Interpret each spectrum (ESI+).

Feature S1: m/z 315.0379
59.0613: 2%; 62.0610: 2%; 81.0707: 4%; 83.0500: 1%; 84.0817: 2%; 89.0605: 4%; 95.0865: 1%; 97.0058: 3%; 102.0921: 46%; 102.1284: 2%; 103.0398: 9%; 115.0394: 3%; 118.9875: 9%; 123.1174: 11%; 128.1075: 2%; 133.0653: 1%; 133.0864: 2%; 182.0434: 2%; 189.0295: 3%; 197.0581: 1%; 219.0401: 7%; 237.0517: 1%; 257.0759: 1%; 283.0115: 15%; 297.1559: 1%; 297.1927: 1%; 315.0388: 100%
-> Ion formula probably C7H18NaO8P2+. Elutes at 99 s.

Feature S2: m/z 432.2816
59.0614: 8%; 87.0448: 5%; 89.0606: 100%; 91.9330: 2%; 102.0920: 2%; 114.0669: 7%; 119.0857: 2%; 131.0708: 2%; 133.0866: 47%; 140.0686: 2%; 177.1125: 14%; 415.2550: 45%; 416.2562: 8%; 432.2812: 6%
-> Likely Nonaethylene glycol, OCCOCCOCCOCCOCCOCCOCCOCCOCCO (C18H38O10, [M+NH4]+). Likely class: Organooxygen compounds. Elutes at 99 s.
Candidates for C18H38O10 [M+NH4]+, with the chance of each: 86% Nonaethylene glycol, OCCOCCOCCOCCOCCOCCOCCOCCOCCO | 14% not listed
Peak formulas, by exact mass: 432.2812 precursor | 415.2550 C18H39O10+ (loss of NH3) | 177.1125 C8H17O4+ (*CCOCCOCCOCCO) | 133.0866 C6H13O3+ (*CCOCCOCCO) | 89.0606 C4H9O2+ (*CCOCCO) | 87.0448 C4H7O2+

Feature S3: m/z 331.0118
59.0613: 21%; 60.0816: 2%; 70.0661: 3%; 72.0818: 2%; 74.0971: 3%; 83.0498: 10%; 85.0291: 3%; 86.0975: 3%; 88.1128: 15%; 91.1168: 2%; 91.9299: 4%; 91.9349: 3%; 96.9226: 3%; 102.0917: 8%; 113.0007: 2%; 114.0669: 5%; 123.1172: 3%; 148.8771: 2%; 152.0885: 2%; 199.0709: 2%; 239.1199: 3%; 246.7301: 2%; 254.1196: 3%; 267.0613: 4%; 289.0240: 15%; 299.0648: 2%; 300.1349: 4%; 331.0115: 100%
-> By mass alone: 88.1128 C5H14N+, 86.0975 C5H12N+, 85.0291 C4H5O2+, 74.0971 C4H12N+, 72.0818 C4H10N+, 70.0661 C4H8N+, 60.0816 C3H10N+, 59.0613 C2H7N2+. Elutes at 99 s.

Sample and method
Organism: Homo sapiens
Instrument: Q-Exactive
Study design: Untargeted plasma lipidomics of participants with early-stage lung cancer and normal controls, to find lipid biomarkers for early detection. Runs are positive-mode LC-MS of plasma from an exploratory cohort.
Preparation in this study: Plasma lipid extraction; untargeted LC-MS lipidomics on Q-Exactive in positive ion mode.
Clinical group: normal control
Material: plasma
Method: positive mode LC-MS, Q-Exactive
Dataset: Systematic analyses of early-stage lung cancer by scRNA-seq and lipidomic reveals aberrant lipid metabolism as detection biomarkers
